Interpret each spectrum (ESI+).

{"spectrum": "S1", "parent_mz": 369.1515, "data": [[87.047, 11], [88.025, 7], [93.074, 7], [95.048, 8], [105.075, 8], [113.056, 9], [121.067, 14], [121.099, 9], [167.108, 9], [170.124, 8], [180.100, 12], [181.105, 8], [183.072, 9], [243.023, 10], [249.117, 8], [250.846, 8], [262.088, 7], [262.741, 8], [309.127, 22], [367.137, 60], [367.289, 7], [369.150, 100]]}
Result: Best ion formula, uncertain: C16H26NaO8+. This scan alone may not settle the call. Eluted at 2.8 min.

{"spectrum": "S2", "parent_mz": 353.1568, "data": [[89.066, 2], [93.043, 2], [95.047, 6, "C4H8NaO+"], [96.052, 2], [109.101, 2, "C8H13+"], [119.087, 2], [133.098, 2], [143.097, 2], [144.060, 2], [151.114, 12], [152.117, 2], [165.085, 2], [175.114, 5], [195.123, 2, "C8H19O5+ loss of C8H7NaO2"], [201.085, 3], [211.130, 6, "C10H20NaO3+ loss of C6H6O4"], [233.118, 3, "C14H17O3+ loss of C2H9NaO4"], [293.138, 39], [294.137, 9], [295.151, 3, "C14H24NaO5+ loss of C2H2O2"], [351.133, 3], [353.158, 100, "precursor"]]}
Result: Best ion formula, uncertain: C16H26NaO7+. Confidence 0.83. Eluted at 2.8 min.

{"spectrum": "S3", "parent_mz": 497.1987, "data": [[87.043, 7], [89.060, 29, "C4H9O2+"], [102.072, 12], [107.083, 6], [115.053, 7, "C9H7+"], [117.070, 9, "C9H9+"], [133.086, 15, "C6H13O3+"], [146.094, 9], [171.117, 6, "C13H15+"], [175.110, 7, "C10H16NaO+"], [176.110, 6], [177.115, 6], [179.112, 6], [188.102, 7], [215.125, 8, "C9H20NaO4+"], [221.142, 6], [317.138, 7], [377.162, 9, "C20H25O7+ loss of C2H9NaO4"], [420.215, 6], [437.179, 29, "C20H30NaO9+ loss of C2H4O2"], [492.289, 5], [497.201, 100, "precursor"]]}
Result: Best ion formula, uncertain: C22H34NaO11+. Confidence 0.59. Eluted at 2.8 min.

{"spectrum": "S4", "parent_mz": 353.1573, "data": [[93.072, 3], [105.046, 2], [109.100, 3], [117.070, 3, "C9H9+"], [123.118, 1], [124.116, 2], [133.106, 3], [151.112, 9, "C10H15O+"], [175.115, 4], [187.151, 1], [213.143, 2], [233.118, 3, "C14H17O3+ loss of C2H9NaO4"], [235.135, 13], [251.129, 1], [262.006, 2], [263.111, 2], [293.135, 34, "C14H22NaO5+ loss of C2H4O2"], [294.142, 5], [295.152, 4], [351.144, 4], [351.215, 1], [353.156, 100, "precursor"]]}
Result: Best ion formula, uncertain: C16H26NaO7+. This scan alone may not settle the call. Confidence 0.87. Eluted at 2.9 min.

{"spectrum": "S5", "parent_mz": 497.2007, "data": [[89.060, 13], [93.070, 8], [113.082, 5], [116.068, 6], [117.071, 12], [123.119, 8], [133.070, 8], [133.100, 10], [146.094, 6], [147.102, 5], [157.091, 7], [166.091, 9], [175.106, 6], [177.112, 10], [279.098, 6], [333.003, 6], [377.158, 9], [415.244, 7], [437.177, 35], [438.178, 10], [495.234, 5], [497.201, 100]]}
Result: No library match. Formula: undetermined. Mass differences fit C2H4O2 to 437.177. Low-mass fragments fit 147.102 C7H15O3+, 133.100 C10H13+, 117.071 C9H9+, 113.082 C4H9N4+, 93.070 C7H9+, 89.060 C4H9O2+. Often a marker: 89.060 (polyethylene glycol unit); isomers are possible. Eluted at 2.9 min.

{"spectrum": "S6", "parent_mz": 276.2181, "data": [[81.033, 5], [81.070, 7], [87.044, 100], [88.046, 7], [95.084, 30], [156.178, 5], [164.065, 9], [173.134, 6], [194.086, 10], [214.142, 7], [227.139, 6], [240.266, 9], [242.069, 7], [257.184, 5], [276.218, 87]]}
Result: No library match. Tentative formulas, best first: C14H30NO4+ (44% of fragment height). Low-mass fragments fit 87.044 C4H7O2+. Eluted at 2.9 min.

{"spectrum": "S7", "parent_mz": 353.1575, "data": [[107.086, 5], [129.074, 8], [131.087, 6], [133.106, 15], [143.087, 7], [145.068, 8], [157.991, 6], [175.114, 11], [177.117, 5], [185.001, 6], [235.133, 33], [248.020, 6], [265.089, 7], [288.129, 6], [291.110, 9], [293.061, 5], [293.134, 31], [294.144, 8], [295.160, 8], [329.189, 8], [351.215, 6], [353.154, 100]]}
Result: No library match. Formula: undetermined. Low-mass fragments fit 107.086 C8H11+. Eluted at 2.9 min.

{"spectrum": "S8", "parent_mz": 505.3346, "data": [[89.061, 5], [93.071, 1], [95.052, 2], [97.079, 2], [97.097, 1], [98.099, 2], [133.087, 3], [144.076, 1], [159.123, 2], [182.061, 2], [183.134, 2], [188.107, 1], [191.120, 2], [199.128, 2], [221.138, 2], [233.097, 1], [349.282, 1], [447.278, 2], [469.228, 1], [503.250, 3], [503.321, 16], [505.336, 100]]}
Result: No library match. Formula: undetermined. Low-mass fragments fit 159.123 C6H15N4O+, 144.076 C5H10N3O2+, 93.071 C7H9+. Eluted at 2.9 min.

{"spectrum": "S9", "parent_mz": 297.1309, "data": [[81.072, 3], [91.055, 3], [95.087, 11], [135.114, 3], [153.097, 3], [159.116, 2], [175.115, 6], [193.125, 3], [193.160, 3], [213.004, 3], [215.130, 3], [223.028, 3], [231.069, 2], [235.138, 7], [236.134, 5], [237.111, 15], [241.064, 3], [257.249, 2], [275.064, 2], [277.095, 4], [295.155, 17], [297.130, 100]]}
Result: Best ion formula, uncertain: C13H22NaO6+. Eluted at 2.9 min.

{"spectrum": "S10", "parent_mz": 297.1309, "data": [[75.072, 2], [95.085, 14, "C7H11+"], [116.986, 1], [131.081, 1], [145.054, 1], [147.075, 2], [155.106, 6, "C9H15O2+ loss of C4H7NaO4"], [175.109, 3, "C10H16NaO+ loss of C3H6O5"], [177.091, 1, "C11H13O2+ loss of C2H9NaO4"], [185.028, 2], [195.143, 1], [215.128, 2, "C11H19O4+ loss of C2H3NaO2"], [235.098, 1], [235.132, 8, "C12H20NaO3+ loss of CH2O3"], [236.137, 3], [237.110, 16, "C11H18NaO4+ loss of C2H4O2"], [257.925, 2], [261.222, 1], [281.925, 2], [295.082, 1], [295.151, 17], [297.131, 100, "precursor"]]}
Result: C13H22NaO6+; most likely C13H22O6 as [M+Na]+. No structure assigned. Confidence 0.94. Eluted at 2.9 min.
Possible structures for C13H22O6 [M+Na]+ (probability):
- 2,2-bis(acetyloxymethyl)pentyl acetate, CCCC(COC(C)=O)(COC(C)=O)COC(C)=O, p=0.24
- CCCCC(OC(C)=O)C(COC(C)=O)OC(C)=O (in silico), p=0.04
- 4,7-diacetyloxyheptyl acetate, CC(=O)OCCCC(CCCOC(C)=O)OC(C)=O, p=0.04
- (3,5-diacetyloxy-2,4-dimethylpentyl) acetate, CC(=O)OCC(C)C(OC(C)=O)C(C)COC(C)=O, p=0.03
- other, p=0.65

{"spectrum": "S11", "parent_mz": 437.1785, "data": [[117.073, 7], [119.083, 5], [121.069, 5], [130.089, 5], [131.088, 15], [159.119, 10], [163.098, 4], [175.114, 21], [177.125, 5, "C10H18NaO+"], [178.130, 5], [235.133, 11, "C14H19O3+"], [259.132, 7], [261.150, 5, "C16H21O3+ loss of C4H9NaO6"], [297.169, 11, "C16H25O5+ loss of C4H5NaO4"], [298.173, 7], [317.137, 18], [377.157, 72, "C18H26NaO7+ loss of C2H4O2"], [378.155, 14], [379.175, 25], [393.303, 6], [435.189, 6], [437.177, 100, "precursor"]]}
Result: Best ion formula, uncertain: C20H30NaO9+. Confidence 0.83. Eluted at 2.9 min.

{"spectrum": "S12", "parent_mz": 215.1279, "data": [[90.055, 7], [95.086, 100, "C7H11+ loss of C4H8O4"], [154.115, 6], [156.134, 5], [210.935, 7]]}
Result: C11H19O4+; most likely C11H18O4 as [M+H]+. No structure assigned. This scan alone may not settle the call. Confidence 0.82. Eluted at 2.9 min.
Possible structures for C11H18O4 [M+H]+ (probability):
- [2-(acetyloxymethyl)cyclopentyl]methyl acetate, CC(=O)OCC1CCCC1COC(C)=O, p=0.09
- [1-(acetyloxymethyl)cyclopentyl]methyl acetate, CC(=O)OCC1(COC(C)=O)CCCC1, p=0.05
- [(1R,2R)-2-acetyloxycycloheptyl] acetate, CC(=O)OC1CCCCCC1OC(C)=O, p=0.03
- other, p=0.83

{"spectrum": "S13", "parent_mz": 276.2173, "data": [[87.043, 100, "C4H7O2+ loss of C10H23NO2"], [91.057, 7], [95.086, 35, "C7H11+ loss of C7H19NO4"], [96.089, 5], [123.113, 5], [201.920, 4], [201.941, 5], [215.126, 18], [224.132, 9], [224.169, 2], [233.268, 3], [256.282, 9], [259.090, 5], [274.275, 4], [276.219, 28, "precursor"]]}
Result: Best ion formula, uncertain: C14H30NO4+. This scan alone may not settle the call. Confidence 0.69. Eluted at 2.9 min.

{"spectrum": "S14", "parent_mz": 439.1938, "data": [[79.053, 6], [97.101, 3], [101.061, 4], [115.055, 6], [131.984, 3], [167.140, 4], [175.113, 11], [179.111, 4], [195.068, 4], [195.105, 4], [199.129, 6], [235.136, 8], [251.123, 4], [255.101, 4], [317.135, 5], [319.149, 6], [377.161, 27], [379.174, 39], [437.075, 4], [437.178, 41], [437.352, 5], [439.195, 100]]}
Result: Composition C20H32NaO9+; not identified further. This scan alone may not settle the call. Eluted at 2.9 min.

{"spectrum": "S15", "parent_mz": 367.1728, "data": [[79.056, 4], [89.061, 5], [107.087, 5], [119.090, 7], [121.100, 5, "C9H13+"], [123.114, 5], [127.071, 4], [149.123, 4], [151.003, 4], [165.127, 11, "C11H17O+"], [168.088, 4], [225.149, 9, "C13H21O3+ loss of C4H7NaO4"], [269.087, 5], [276.146, 4], [307.116, 6, "C14H20NaO6+ loss of C3H8O"], [307.153, 38], [308.158, 14], [309.126, 4], [335.140, 5], [356.222, 5], [365.180, 7], [367.173, 100, "precursor"]]}
Result: Best ion formula, uncertain: C17H28NaO7+. Confidence 0.81. Eluted at 2.9 min.

{"spectrum": "S16", "parent_mz": 367.1740, "data": [[81.068, 4], [83.085, 10, "C6H11+"], [95.089, 4], [107.085, 4, "C8H11+"], [109.066, 4], [123.081, 5, "C8H11O+"], [137.091, 5], [143.089, 6], [155.136, 4], [165.119, 5], [167.018, 4, "C4H7O7+"], [171.008, 4], [185.034, 5], [226.144, 4], [228.153, 4], [247.127, 10], [305.145, 4], [307.151, 43, "C15H24NaO5+ loss of C2H4O2"], [308.148, 6], [309.167, 6, "C15H26NaO5+ loss of C2H2O2"], [365.178, 4], [367.173, 100, "precursor"]]}
Result: Best ion formula, uncertain: C17H28NaO7+. This scan alone may not settle the call. Confidence 0.78. Eluted at 3.0 min.

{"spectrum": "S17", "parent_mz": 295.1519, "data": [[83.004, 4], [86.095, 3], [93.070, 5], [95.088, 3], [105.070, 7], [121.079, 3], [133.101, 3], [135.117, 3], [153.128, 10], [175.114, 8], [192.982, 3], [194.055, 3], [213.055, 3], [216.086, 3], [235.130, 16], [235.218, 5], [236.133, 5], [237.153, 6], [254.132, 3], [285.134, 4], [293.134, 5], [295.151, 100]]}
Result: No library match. Formula: undetermined. Mass differences fit C2H4O2 to 235.130. Low-mass fragments fit 153.128 C10H17O+, 135.117 C10H15+, 133.101 C10H13+, 105.070 C8H9+, 93.070 C7H9+. Eluted at 3.0 min.

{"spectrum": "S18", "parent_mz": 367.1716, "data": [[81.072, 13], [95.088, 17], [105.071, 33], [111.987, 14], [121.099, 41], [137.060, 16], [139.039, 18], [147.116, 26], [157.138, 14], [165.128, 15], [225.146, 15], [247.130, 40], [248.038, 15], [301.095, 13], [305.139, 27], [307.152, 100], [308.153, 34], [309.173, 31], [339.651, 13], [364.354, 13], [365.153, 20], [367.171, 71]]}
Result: Best ion formula, uncertain: C17H28NaO7+. This scan alone may not settle the call. Eluted at 3.0 min.

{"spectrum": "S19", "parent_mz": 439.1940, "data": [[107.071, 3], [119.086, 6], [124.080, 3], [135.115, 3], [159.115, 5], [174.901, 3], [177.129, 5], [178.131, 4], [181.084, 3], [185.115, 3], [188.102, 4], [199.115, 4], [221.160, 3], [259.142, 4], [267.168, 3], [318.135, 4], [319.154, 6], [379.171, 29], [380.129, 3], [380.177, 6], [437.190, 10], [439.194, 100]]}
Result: Best ion formula, uncertain: C20H32NaO9+. Eluted at 3.0 min.

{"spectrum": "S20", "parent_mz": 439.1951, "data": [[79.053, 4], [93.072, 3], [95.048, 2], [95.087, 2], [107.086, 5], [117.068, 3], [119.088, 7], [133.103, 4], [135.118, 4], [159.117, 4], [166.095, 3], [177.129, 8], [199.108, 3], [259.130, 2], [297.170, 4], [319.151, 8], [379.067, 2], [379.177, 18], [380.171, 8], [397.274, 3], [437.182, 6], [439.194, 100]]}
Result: Composition C20H32NaO9+; not identified further. This scan alone may not settle the call. Eluted at 3.0 min.

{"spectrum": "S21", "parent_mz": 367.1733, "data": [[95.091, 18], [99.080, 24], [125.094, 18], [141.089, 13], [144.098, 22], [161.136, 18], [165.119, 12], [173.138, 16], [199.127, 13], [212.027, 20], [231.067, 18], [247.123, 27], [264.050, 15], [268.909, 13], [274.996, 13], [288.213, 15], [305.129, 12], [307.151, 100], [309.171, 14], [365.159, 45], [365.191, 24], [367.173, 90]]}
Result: Best ion formula, uncertain: C17H28NaO7+. This scan alone may not settle the call. Eluted at 3.0 min.

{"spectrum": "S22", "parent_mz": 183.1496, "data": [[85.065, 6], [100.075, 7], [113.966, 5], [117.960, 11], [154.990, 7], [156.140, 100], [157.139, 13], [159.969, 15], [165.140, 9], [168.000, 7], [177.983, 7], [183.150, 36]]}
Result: Composition C10H19N2O+; not identified further. This scan alone may not settle the call. Eluted at 3.0 min.

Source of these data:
Sample origin: Homo sapiens
Mass spectrometer: maXis
Run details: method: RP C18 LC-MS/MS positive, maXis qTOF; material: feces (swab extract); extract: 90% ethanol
Project: AMG 500 antibiotics 09222016
